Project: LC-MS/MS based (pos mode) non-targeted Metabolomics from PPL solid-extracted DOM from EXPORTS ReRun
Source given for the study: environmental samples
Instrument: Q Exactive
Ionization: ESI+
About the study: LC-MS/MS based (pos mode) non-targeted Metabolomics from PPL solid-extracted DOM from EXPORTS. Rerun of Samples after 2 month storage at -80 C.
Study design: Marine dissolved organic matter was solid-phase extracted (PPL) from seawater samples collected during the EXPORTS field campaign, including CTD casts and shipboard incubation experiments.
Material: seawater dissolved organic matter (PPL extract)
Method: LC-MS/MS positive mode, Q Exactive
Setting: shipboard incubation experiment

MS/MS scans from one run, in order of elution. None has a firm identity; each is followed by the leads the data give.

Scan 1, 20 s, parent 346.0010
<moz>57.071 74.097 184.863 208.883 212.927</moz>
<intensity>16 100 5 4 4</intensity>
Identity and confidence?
Likely inorganic or metal-containing ion. This scan alone may not settle the call.

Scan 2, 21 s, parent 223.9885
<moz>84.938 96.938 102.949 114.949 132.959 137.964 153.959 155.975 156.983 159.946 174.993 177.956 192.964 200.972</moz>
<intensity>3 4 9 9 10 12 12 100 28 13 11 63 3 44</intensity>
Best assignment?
Likely inorganic or metal-containing ion.

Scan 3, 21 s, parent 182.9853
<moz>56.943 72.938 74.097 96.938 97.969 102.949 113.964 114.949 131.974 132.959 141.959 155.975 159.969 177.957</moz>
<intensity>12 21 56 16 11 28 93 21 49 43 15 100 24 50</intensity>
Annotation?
Likely inorganic or metal-containing ion.
